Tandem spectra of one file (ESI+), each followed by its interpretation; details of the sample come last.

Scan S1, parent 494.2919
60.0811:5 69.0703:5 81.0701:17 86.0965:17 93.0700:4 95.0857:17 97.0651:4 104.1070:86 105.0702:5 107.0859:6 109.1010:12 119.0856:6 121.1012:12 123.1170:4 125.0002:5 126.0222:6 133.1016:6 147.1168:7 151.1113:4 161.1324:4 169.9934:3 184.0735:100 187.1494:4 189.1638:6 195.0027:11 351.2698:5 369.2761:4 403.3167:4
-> Low-mass fragments fit 147.1168 C11H15+, 133.1016 C10H13+, 121.1012 C9H13+, 119.0856 C9H11+, 109.1010 C8H13+, 107.0859 C8H11+, 104.1070 C5H14NO+, 95.0857 C7H11+, 86.0965 C5H12N+, 81.0701 C6H9+, 69.0703 C5H9+. Commonly read as 104.1070 (choline), though other structures fit. Observed at 5.8 min.

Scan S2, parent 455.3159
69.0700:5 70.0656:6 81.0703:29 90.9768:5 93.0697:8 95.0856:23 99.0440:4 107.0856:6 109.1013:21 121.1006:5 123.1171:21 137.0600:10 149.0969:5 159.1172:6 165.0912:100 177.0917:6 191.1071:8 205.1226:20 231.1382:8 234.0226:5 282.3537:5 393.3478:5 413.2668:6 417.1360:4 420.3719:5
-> [M+H]+ of C29H42O4; a weak lead is 13'-carboxy-alpha-tocotrienol, CC(=CCCC(C)=CCCC1(C)CCc2c(C)c(O)c(C)c(C)c2O1)CCC=C(C)C(=O)O or something close to it. Likely class: Prenol lipids. Observed at 7.3 min.
Peak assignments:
  413.2668: C26H37O4+ loss of C3H6
  231.1382: C15H19O2+
  205.1226: C13H17O2+
  191.1071: C12H15O2+
  177.0917: C11H13O2+
  165.0912: C10H13O2+
  159.1172: C12H15+
  149.0969: C10H13O+
  137.0600: C8H9O2+
  123.1171: C9H15+
  121.1006: C9H13+
  109.1013: C8H13+
  107.0856: C8H11+
  99.0440: C5H7O2+
  95.0856: C7H11+
  93.0697: C7H9+
  81.0703: C6H9+
  69.0700: C5H9+
Structure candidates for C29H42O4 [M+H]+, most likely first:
  13'-carboxy-alpha-tocotrienol, CC(=CCCC(C)=CCCC1(C)CCc2c(C)c(O)c(C)c(C)c2O1)CCC=C(C)C(=O)O 0.36
  CC(=CCCC1(C)CCc2cc(O)c(C)c(C)c2O1)CCC=C(C)CC(C)C=C(C)C(=O)O 0.07
  none of these 0.57

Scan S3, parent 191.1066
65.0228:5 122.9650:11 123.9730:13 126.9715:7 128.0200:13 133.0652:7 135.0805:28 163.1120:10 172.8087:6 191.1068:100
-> Best ion formula, uncertain: C12H15O2+. Observed at 7.6 min.

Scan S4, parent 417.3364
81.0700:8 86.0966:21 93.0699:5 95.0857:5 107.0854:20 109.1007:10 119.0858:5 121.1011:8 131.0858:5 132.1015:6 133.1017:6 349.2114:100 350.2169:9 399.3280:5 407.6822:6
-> Low-mass fragments fit 133.1017 C10H13+, 131.0858 C10H11+, 121.1011 C9H13+, 119.0858 C9H11+, 109.1007 C8H13+, 107.0854 C8H11+, 95.0857 C7H11+, 93.0699 C7H9+, 86.0966 C5H12N+, 81.0700 C6H9+. Commonly read as 86.0966 (leucine or isoleucine immonium), though other structures fit. Observed at 7.8 min.
